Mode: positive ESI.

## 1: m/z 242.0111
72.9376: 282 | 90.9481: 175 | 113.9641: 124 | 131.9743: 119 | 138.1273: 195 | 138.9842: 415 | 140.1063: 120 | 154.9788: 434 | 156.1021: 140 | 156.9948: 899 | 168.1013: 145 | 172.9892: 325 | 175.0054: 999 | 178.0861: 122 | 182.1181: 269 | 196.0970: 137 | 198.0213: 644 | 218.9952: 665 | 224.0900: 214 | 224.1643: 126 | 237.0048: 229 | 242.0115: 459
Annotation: Likely iron adduct ion: FeC8H12NO4+. Eluted at 1.8 min.

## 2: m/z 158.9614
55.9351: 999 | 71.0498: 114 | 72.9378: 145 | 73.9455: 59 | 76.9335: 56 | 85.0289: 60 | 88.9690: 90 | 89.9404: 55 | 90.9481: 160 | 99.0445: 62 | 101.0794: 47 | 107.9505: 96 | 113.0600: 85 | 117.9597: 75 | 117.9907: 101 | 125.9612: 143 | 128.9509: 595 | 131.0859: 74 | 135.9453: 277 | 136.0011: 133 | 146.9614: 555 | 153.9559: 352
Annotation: Reads as inorganic or metal-containing ion. Eluted at 2.0 min.

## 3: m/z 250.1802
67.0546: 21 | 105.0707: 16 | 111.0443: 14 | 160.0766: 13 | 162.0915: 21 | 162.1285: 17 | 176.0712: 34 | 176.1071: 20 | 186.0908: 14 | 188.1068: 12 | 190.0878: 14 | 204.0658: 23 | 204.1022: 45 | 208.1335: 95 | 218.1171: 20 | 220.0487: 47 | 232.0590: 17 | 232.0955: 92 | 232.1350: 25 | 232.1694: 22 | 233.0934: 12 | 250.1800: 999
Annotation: Ion formula probably C15H24NO2+. Eluted at 2.0 min.

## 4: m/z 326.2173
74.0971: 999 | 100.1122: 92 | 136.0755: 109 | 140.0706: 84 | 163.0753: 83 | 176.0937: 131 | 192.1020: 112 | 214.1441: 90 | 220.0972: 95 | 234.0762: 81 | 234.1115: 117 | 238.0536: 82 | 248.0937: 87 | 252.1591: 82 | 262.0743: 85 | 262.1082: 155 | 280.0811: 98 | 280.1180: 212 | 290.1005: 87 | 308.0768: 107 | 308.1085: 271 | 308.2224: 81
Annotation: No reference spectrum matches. Formula candidates: C14H32NO7+ (score 0.17, explains 34%). Fragments with one fitting formula: 100.1122 C6H14N+, 74.0971 C4H12N+. Eluted at 1.9 min.

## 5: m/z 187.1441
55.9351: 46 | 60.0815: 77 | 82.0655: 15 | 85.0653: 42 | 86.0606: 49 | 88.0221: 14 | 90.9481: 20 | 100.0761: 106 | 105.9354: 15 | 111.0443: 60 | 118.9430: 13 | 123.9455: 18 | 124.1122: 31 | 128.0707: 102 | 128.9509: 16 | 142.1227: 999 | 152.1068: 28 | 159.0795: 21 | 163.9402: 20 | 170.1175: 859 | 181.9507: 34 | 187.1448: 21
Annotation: Tentatively N'-propylhexanediamide, CCCNC(=O)CCCCC(N)=O (C9H18N2O2, [M+H]+). Class: Fatty Acyls. Eluted at 1.9 min.
Peak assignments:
187.1448 = precursor
170.1175 = C9H16NO2+ (NH3 lost)
142.1227 = C8H16NO+ (CH3NO lost)
128.0707 = C6H10NO2+ (C3H9N lost)
100.0761 = C5H10NO+ (C4H9NO lost)
86.0606 = C4H8NO+
85.0653 = C5H9O+
60.0815 = C3H10N+
Candidates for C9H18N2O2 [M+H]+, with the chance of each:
N'-propylhexanediamide, CCCNC(=O)CCCCC(N)=O (57%)
other (43%)

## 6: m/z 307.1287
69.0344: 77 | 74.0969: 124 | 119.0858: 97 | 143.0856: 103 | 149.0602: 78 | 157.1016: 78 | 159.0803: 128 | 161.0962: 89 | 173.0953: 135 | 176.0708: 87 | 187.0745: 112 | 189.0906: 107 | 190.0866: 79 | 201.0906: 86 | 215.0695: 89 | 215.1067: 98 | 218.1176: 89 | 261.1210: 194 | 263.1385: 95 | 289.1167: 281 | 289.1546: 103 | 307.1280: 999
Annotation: Ion formula probably C15H19N2O5+. This scan alone may not settle the call. Eluted at 1.9 min.
Peak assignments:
307.1280 = precursor
218.1176 = C13H16NO2+ (C2H3NO3 lost)
215.1067 = C14H15O2+ (CH4N2O3 lost)
201.0906 = C13H13O2+
190.0866 = C11H12NO2+
189.0906 = C12H13O2+
176.0708 = C10H10NO2+
161.0962 = C11H13O+
159.0803 = C11H11O+
157.1016 = C12H13+
149.0602 = C9H9O2+
143.0856 = C11H11+
119.0858 = C9H11+
74.0969 = C4H12N+
69.0344 = C4H5O+

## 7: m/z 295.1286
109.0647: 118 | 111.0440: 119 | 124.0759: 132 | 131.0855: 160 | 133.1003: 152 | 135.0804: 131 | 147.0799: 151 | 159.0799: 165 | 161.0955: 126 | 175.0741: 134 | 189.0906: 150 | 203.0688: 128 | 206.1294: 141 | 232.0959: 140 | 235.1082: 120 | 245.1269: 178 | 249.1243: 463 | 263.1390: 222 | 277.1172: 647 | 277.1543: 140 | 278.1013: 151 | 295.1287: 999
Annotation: The ion is C14H19N2O5+. This scan alone may not settle the call. Eluted at 2.0 min.
Peak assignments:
295.1287 = precursor
249.1243 = C13H17N2O3+ (CH2O2 lost)
235.1082 = C12H15N2O3+ (C2H4O2 lost)
189.0906 = C12H13O2+
161.0955 = C11H13O+
159.0799 = C11H11O+
147.0799 = C10H11O+
135.0804 = C9H11O+
131.0855 = C10H11+
124.0759 = C7H10NO+
111.0440 = C6H7O2+
109.0647 = C7H9O+
Candidates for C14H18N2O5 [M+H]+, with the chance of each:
NC(=O)CCC(NC(Cc1ccccc1)C(=O)O)C(=O)O (23%)
Aspartame, COC(=O)C(Cc1ccccc1)NC(=O)C(N)CC(=O)O (3%)
other (74%)

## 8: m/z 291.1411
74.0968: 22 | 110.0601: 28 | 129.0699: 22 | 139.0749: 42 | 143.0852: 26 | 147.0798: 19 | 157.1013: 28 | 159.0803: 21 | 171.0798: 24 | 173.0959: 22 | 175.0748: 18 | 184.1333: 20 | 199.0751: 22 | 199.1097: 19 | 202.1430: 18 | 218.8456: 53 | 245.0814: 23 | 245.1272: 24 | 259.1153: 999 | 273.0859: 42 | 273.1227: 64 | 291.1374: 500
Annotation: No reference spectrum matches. Formula candidates: C17H23O2S+ (score 0.13, explains 32%). Neutral losses: CH4O to 259.1153. Eluted at 2.0 min.

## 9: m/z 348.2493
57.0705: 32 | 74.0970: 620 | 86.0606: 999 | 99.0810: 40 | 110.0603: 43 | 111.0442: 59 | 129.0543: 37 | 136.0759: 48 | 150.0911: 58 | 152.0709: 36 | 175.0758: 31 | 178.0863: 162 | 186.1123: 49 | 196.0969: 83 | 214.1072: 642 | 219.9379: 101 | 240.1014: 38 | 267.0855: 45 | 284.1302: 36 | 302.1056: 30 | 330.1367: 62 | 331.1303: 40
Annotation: Ion formula probably C16H34N3O5+. Another ion of the same compound would help confirm this. Eluted at 1.9 min.
Peak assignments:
186.1123 = C9H16NO3+
178.0863 = C10H12NO2+
150.0911 = C9H12NO+
136.0759 = C8H10NO+
111.0442 = C6H7O2+
110.0603 = C6H8NO+
99.0810 = C6H11O+
86.0606 = C4H8NO+
74.0970 = C4H12N+

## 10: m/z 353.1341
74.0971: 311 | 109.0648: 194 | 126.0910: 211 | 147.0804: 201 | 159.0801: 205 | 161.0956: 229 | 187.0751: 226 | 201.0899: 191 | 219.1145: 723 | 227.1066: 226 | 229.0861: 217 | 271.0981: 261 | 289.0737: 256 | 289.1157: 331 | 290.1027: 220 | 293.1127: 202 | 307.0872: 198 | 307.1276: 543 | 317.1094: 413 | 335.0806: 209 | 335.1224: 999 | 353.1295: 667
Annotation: Ion formula probably C16H21N2O7+. This scan alone may not settle the call. Eluted at 2.0 min.
Peak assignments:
290.1027 = C15H16NO5+ (CH5NO2 lost)
289.1157 = C12H19NO7+•
229.0861 = C14H13O3+
227.1066 = C15H15O2+
187.0751 = C12H11O2+
161.0956 = C11H13O+
159.0801 = C11H11O+
147.0804 = C10H11O+
126.0910 = C7H12NO+
109.0648 = C7H9O+
74.0971 = C4H12N+

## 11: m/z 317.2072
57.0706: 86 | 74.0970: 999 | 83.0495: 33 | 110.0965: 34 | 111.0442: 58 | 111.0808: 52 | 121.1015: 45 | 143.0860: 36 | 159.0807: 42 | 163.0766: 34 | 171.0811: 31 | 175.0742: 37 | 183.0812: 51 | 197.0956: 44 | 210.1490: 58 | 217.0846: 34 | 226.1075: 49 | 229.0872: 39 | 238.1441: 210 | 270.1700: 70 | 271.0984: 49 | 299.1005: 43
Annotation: Ion formula probably C15H29N2O5+. This scan alone may not settle the call. Eluted at 1.9 min.
Peak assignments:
270.1700 = C14H24NO4+ (CH5NO lost)
238.1441 = C13H20NO3+ (C2H9NO2 lost)
210.1490 = C12H20NO2+
159.0807 = C11H11O+
121.1015 = C9H13+
111.0808 = C7H11O+
111.0442 = C6H7O2+
74.0970 = C4H12N+
57.0706 = C4H9+

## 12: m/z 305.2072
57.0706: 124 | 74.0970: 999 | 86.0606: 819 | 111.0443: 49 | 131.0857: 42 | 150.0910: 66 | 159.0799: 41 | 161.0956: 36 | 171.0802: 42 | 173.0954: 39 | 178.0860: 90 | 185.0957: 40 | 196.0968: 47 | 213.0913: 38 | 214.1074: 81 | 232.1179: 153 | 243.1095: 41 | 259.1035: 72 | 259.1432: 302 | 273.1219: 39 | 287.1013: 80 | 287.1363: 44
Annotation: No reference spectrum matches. Formula: undetermined. Fragments with one fitting formula: 86.0606 C4H8NO+, 74.0970 C4H12N+. Eluted at 1.9 min.

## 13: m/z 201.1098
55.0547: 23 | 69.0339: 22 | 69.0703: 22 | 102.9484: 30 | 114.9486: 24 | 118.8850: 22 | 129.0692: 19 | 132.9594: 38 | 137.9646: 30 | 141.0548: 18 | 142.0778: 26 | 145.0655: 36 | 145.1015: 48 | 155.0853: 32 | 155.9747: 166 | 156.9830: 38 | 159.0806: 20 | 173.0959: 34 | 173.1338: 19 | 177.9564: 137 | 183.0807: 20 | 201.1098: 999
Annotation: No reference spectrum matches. Formula: undetermined. Fragments with one fitting formula: 141.0548 C7H9O3+. Eluted at 1.9 min.

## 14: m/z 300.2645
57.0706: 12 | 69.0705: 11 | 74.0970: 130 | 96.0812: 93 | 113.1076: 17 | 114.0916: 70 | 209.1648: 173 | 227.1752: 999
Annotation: Ion formula probably C16H34N3O2+. Eluted at 1.9 min.
Peak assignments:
227.1752 = C12H23N2O2+ (C4H11N lost)
114.0916 = C6H12NO+
96.0812 = C6H10N+
74.0970 = C4H12N+

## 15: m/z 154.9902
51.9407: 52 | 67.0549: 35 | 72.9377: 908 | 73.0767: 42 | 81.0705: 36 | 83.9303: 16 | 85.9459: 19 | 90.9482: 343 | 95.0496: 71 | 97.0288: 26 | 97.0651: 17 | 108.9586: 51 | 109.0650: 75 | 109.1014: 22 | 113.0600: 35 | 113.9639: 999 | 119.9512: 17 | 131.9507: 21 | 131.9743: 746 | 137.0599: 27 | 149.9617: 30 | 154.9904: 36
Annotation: Reads as inorganic or metal-containing ion. Eluted at 2.0 min.

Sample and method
Source given for the study: environmental samples
MS platform: Q Exactive
Study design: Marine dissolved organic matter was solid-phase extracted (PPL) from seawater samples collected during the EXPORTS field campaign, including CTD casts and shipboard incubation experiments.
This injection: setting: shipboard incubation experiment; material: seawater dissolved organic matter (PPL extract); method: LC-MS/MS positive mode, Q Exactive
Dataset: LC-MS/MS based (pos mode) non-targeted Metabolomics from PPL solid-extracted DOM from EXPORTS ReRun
